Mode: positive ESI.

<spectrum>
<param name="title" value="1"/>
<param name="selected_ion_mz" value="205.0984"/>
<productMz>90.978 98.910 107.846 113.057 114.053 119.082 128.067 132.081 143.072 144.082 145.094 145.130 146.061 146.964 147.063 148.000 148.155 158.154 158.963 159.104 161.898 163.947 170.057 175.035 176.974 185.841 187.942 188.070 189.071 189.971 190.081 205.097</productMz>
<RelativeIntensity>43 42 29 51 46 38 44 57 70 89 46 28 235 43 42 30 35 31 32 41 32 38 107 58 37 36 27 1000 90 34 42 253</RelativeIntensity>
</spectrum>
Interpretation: Likely Tryptophan, NC(Cc1c[nH]c2ccccc12)C(=O)O (C11H12N2O2, [M+H]+). This scan alone may not settle the call. RT 0.8 min.
Peaks: 132.081 C9H10N+ from *Cc1c[nH]c2ccccc12 | 144.082 C10H10N+ (CH3NO2 lost) | 146.061 C9H8NO+ (C2H5NO lost) | 188.070 C11H10NO2+ (NH3 lost) | 205.097 precursor
Structure candidates for C11H12N2O2 [M+H]+, most likely first: Tryptophan, NC(Cc1c[nH]c2ccccc12)C(=O)O, p=0.79 | other, p=0.21

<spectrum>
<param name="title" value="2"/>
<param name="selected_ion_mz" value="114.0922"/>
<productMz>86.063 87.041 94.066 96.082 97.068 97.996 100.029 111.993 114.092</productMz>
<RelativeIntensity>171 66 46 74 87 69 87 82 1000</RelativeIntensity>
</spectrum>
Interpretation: Composition C6H12NO+; not identified further. RT 0.8 min.

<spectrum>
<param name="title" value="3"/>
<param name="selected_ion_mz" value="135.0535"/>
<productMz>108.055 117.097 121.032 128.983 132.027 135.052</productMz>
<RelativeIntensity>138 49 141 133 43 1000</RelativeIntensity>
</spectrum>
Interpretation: Best ion formula, uncertain: C5H8N2NaO+. Another ion of the same compound would help confirm this. RT 0.9 min.

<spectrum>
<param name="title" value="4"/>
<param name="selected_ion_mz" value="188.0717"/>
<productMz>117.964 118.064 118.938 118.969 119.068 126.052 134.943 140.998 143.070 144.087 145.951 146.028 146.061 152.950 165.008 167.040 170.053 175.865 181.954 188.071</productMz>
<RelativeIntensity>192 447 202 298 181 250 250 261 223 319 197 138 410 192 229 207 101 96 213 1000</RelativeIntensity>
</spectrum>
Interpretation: Best ion formula, uncertain: C11H10NO2+. Some main peaks are unassigned, so the spectrum may be mixed. RT 0.8 min.

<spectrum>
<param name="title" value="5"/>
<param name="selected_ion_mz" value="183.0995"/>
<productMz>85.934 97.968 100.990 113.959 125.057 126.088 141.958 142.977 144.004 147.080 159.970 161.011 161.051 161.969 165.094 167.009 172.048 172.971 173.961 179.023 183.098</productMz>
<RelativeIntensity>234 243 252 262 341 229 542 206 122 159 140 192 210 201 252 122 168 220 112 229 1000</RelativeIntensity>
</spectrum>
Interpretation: Best ion formula, uncertain: C6H11N6O+. The call may need more than this one scan. Some main peaks are unassigned, so the spectrum may be mixed. RT 1.1 min.

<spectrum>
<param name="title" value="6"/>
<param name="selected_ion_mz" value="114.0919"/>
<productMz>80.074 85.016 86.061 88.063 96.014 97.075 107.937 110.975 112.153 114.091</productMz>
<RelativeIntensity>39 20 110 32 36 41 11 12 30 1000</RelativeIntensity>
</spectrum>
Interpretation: Best ion formula, uncertain: C6H12NO+. RT 0.9 min.

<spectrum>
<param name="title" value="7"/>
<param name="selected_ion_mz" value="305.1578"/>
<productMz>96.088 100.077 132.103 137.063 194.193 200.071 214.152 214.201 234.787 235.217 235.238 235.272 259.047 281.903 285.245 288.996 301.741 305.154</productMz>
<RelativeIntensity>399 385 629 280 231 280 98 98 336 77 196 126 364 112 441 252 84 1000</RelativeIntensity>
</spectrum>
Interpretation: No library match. No formula scored well. By mass alone: 132.103 C6H14NO2+, 100.077 C5H10NO+. RT 1.3 min.

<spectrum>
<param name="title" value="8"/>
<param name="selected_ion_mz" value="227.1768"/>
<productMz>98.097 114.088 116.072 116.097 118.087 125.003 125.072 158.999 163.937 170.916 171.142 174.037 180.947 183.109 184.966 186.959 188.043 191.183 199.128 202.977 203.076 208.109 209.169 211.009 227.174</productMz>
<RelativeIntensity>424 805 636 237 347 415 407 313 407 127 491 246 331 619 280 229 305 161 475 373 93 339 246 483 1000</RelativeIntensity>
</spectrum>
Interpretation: Best ion formula, uncertain: C12H23N2O2+. This scan alone may not settle the call. Some main peaks are unassigned, so the spectrum may be mixed. RT 1.3 min.

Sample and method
Organism: Homo sapiens
Acquired on: maXis
Sample: material: hand skin swab; clinical group: healthy; extract: ethanol-water (1:1); method: C18 reverse phase, ESI positive, maXis
Data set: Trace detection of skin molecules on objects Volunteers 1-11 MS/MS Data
